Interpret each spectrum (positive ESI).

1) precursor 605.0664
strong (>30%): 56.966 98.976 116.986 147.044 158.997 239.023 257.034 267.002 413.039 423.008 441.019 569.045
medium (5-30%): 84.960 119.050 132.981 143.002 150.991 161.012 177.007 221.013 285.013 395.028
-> Neutral losses: 2 H2O to 569.045. No formula scored well. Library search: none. Energy setting: 27.5.

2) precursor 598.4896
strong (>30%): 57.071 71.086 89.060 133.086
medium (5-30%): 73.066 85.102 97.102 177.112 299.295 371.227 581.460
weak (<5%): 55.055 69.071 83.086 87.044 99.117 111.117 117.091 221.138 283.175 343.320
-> [M+NH4]+ of C31H64O9; a weak lead is CCCCCCCCCCCCCCCOCCOCCOCCOCCOCCOCCOCCOCCO or something close to it. Likely class: Organooxygen compounds. (p = 0.63). Energy setting: 27.5.
Annotated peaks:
57.071 C4H9+
69.071 C5H9+
71.086 C5H11+
73.066 C4H9O+
83.086 C6H11+
85.102 C6H13+
87.044 C4H7O2+
97.102 C7H13+
99.117 C7H15+
111.117 C8H15+
117.091 C6H13O2+
299.295 C19H39O2+
371.227 C16H35O9+
Ranked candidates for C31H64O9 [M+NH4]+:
CCCCCCCCCCCCCCCOCCOCCOCCOCCOCCOCCOCCOCCO (63%)
none of these (37%)

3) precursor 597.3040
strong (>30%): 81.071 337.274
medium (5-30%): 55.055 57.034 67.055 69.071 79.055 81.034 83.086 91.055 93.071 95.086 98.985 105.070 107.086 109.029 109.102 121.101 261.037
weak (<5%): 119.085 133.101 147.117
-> Tentatively the lipid LPI 18:2 (C27H49O12P, [M+H]+). (p = 0.59). Energy setting: 27.5.
Annotated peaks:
55.055 C4H7+
57.034 C3H5O+
67.055 C5H7+
69.071 C5H9+
79.055 C6H7+
81.034 C5H5O+
81.071 C6H9+
83.086 C6H11+
91.055 C7H7+
93.071 C7H9+
95.086 C7H11+
98.985 H4O4P+
105.070 C8H9+
107.086 C8H11+
109.029 C6H5O2+
109.102 C8H13+
119.085 C9H11+
121.101 C9H13+
133.101 C10H13+
147.117 C11H15+
261.037 C6H14O9P+
337.274 C21H37O3+

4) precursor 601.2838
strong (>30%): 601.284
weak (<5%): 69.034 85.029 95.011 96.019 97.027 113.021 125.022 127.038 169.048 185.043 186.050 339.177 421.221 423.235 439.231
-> Best ion formula, uncertain: C27H46NaO13+. (p = 0.80). Energy setting: 27.5.
Annotated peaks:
69.034 C4H5O+
85.029 C4H5O2+
95.011 C3H4NaO2+
97.027 C3H6NaO2+
113.021 C3H6NaO3+
125.022 C4H6NaO3+
169.048 C6H10NaO4+
185.043 C6H10NaO5+
421.221 C21H34NaO7+
439.231 C21H36NaO8+
601.284 C27H46NaO13+ precursor

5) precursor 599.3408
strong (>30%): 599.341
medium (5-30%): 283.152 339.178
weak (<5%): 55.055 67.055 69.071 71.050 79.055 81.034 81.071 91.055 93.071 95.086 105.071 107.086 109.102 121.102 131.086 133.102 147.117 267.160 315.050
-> Best ion formula, uncertain: C29H52NaO11+. (p = 0.59). Energy setting: 27.5.
Annotated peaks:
55.055 C4H7+
67.055 C5H7+
69.071 C5H9+
71.050 C4H7O+
79.055 C6H7+
81.034 C5H5O+
81.071 C6H9+
91.055 C7H7+
93.071 C7H9+
95.086 C7H11+
105.071 C8H9+
107.086 C8H11+
109.102 C8H13+
121.102 C9H13+
131.086 C10H11+
133.102 C10H13+
147.117 C11H15+
267.160 C15H23O4+
283.152 C13H24NaO5+
339.178 C16H28NaO6+
599.341 C29H52NaO11+ precursor

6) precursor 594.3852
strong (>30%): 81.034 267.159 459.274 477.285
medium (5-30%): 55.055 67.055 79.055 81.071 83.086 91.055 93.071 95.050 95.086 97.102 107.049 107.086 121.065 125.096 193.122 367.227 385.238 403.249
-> Fragments with one fitting formula: 125.096 C8H13O+, 121.065 C8H9O+, 107.086 C8H11+, 107.049 C7H7O+, 97.102 C7H13+, 95.050 C6H7O+, 91.055 C7H7+, 83.086 C6H11+. No formula scored well. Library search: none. Energy setting: 27.5.

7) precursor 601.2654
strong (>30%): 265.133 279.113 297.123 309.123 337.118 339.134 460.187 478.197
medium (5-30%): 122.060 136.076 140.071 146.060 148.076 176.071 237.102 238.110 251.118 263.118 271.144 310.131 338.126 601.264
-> Fragments with one fitting formula: 140.071 C7H10NO2+, 136.076 C8H10NO+, 122.060 C7H8NO+. No formula scored well. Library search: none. Energy setting: 27.5.

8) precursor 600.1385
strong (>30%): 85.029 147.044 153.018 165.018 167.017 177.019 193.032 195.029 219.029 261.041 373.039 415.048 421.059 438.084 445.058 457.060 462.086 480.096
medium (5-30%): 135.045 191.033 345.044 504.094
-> Fragments with one fitting formula: 153.018 C7H5O4+, 85.029 C4H5O2+. No formula scored well. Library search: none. Energy setting: 27.5.

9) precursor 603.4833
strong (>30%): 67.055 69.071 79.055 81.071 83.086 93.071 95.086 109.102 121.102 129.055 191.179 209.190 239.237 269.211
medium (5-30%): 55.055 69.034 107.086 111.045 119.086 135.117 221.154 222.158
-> Fragments with one fitting formula: 135.117 C10H15+, 129.055 C6H9O3+, 121.102 C9H13+, 119.086 C9H11+, 111.045 C6H7O2+, 109.102 C8H13+, 107.086 C8H11+, 95.086 C7H11+. No formula scored well. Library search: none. Energy setting: 27.5.

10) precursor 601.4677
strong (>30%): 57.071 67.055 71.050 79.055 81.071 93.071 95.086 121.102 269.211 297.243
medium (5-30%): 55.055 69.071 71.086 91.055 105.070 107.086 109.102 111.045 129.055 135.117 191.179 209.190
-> Formula candidates: C34H65O8+ 0.76. The first would be C34H64O8 as [M+H]+. Assuming C34H65O8+: assigned ions: 297.243 C18H33O3+, 269.211 C16H29O3+, 209.190 C14H25O+, 191.179 C14H23+, 135.117 C10H15+, 129.055 C6H9O3+, 121.102 C9H13+, 111.045 C6H7O2+, 109.102 C8H13+, 107.086 C8H11+, 105.070 C8H9+, 95.086 C7H11+, 93.071 C7H9+, 91.055 C7H7+, 81.071 C6H9+, 79.055 C6H7+, 71.086 C5H11+, 71.050 C4H7O+, 69.071 C5H9+, 67.055 C5H7+, 57.071 C4H9+, 55.055 C4H7+. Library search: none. Energy setting: 27.5.

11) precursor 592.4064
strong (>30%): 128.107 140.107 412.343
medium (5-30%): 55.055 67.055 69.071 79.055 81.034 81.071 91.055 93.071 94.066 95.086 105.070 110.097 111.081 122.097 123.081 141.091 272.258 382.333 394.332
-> Probably HexCer 24:1;O4, C30H57NO10, as [M+H]+. (p = 0.75). Energy setting: 27.5.
Annotated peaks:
55.055 C4H7+
67.055 C5H7+
69.071 C5H9+
79.055 C6H7+
81.034 C5H5O+
81.071 C6H9+
91.055 C7H7+
93.071 C7H9+
94.066 C6H8N+
95.086 C7H11+
105.070 C8H9+
110.097 C7H12N+
111.081 C7H11O+
122.097 C8H12N+
123.081 C8H11O+
128.107 C7H14NO+
140.107 C8H14NO+
141.091 C8H13O2+
272.258 C16H34NO2+
382.333 C23H44NO3+
394.332 C24H44NO3+
412.343 C24H46NO4+

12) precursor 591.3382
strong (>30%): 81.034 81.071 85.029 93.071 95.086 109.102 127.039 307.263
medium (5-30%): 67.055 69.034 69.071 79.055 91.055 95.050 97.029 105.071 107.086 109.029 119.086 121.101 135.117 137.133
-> Fragments with one fitting formula: 137.133 C10H17+, 135.117 C10H15+, 127.039 C6H7O3+, 121.101 C9H13+, 119.086 C9H11+, 109.102 C8H13+, 109.029 C6H5O2+, 107.086 C8H11+, 95.086 C7H11+, 95.050 C6H7O+. No formula scored well. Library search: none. Energy setting: 27.5.

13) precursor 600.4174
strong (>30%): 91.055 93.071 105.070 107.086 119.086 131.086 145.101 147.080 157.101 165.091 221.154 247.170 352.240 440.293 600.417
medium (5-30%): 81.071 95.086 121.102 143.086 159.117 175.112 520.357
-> Fragments with one fitting formula: 165.091 C10H13O2+, 159.117 C12H15+, 157.101 C12H13+, 147.080 C10H11O+, 145.101 C11H13+, 143.086 C11H11+, 131.086 C10H11+, 121.102 C9H13+, 119.086 C9H11+, 107.086 C8H11+, 105.070 C8H9+, 95.086 C7H11+, 91.055 C7H7+. No formula scored well. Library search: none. Energy setting: 27.5.

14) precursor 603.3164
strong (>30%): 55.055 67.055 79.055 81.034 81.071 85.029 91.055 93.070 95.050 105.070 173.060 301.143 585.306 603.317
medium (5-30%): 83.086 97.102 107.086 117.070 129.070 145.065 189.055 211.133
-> Best ion formula, uncertain: C33H47O10+. (p = 0.81). Energy setting: 27.5.
Annotated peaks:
55.055 C4H7+
67.055 C5H7+
79.055 C6H7+
81.034 C5H5O+
81.071 C6H9+
83.086 C6H11+
85.029 C4H5O2+
91.055 C7H7+
93.070 C7H9+
95.050 C6H7O+
97.102 C7H13+
105.070 C8H9+
107.086 C8H11+
117.070 C9H9+
129.070 C10H9+
145.065 C10H9O+
173.060 C11H9O2+
189.055 C11H9O3+
211.133 C12H19O3+
301.143 C18H21O4+
585.306 C33H45O9+ (H2O lost)
603.317 C33H47O10+ precursor

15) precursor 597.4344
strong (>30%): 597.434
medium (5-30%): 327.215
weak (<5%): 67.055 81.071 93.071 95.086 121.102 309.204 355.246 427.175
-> Formula candidates: C32H62NaO8+ 0.52. The first would be C32H62O8 as [M+Na]+. Assuming C32H62NaO8+: fragment formulas: 355.246 C18H36NaO5+, 327.215 C16H32NaO5+, 309.204 C16H30NaO4+, 121.102 C9H13+, 95.086 C7H11+, 93.071 C7H9+, 81.071 C6H9+, 67.055 C5H7+. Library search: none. Energy setting: 27.5.

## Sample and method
Organism listed for the study: Rhynchosia volubilis
MS platform: Q Exactive
Title: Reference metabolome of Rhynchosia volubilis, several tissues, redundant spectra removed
